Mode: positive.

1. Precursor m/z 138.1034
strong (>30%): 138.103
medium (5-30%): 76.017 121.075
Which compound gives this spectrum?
Likely formula C7H11N3 ([M+H]+, ion C7H12N3+). A better scan would help confirm this. Retention 880 s.
Possible structures for C7H11N3 [M+H]+ (probability): (5-prop-2-enyl-4H-pyrazol-3-yl)methanamine, C=CCC1=NN=C(CN)C1 22% | 4,5,6,7-tetrahydro-1H-indazol-5-amine, NC1CCc2[nH]ncc2C1 4% | (2-aminophenyl)methanediamine, Nc1ccccc1C(N)N 3% | not listed 71%
Assigned peaks: m/z 121.075 C7H9N2+ (NH3 lost) | m/z 138.103 C7H12N3+ (precursor)

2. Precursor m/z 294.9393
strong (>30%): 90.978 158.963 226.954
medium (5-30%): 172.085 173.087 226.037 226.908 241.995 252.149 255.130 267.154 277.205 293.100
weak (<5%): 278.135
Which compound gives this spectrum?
Reads as salt cluster ion (C4O4F6Na3+). Retention 881 s.

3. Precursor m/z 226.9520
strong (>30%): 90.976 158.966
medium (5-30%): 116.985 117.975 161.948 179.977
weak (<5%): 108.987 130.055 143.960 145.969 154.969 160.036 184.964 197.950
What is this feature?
Reads as inorganic or metal-containing ion. Retention 882 s.

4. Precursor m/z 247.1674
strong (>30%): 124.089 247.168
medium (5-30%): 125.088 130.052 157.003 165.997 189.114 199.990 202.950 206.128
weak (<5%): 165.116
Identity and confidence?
Tentative composition C12H19N6+. Retention 882 s.
Assigned peaks: m/z 124.089 C6H10N3+ | m/z 189.114 C10H13N4+ (C2H6N2 lost) | m/z 247.168 C12H19N6+ (precursor)

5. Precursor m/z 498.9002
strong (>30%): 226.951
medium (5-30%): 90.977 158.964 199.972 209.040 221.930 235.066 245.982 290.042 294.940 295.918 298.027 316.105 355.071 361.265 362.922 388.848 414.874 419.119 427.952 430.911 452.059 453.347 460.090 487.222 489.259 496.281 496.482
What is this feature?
Reads as inorganic or metal-containing ion. A better scan would help confirm this. Retention 882 s.

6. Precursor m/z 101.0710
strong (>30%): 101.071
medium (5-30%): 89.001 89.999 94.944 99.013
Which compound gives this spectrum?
Tentative composition C4H9N2O+. Retention 883 s.

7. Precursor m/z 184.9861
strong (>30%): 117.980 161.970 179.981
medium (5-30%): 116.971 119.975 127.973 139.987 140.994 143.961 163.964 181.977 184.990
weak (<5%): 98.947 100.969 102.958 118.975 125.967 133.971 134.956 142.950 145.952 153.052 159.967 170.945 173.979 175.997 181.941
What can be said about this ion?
Reads as inorganic or metal-containing ion. Retention 886 s.

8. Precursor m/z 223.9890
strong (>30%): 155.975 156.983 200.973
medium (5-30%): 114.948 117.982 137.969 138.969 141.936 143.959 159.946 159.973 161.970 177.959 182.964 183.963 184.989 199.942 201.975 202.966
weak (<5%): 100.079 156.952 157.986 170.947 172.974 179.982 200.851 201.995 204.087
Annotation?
Reads as inorganic or metal-containing ion. Retention 886 s.

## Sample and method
Species: Mus musculus
Mass spectrometer: maXis
Preparation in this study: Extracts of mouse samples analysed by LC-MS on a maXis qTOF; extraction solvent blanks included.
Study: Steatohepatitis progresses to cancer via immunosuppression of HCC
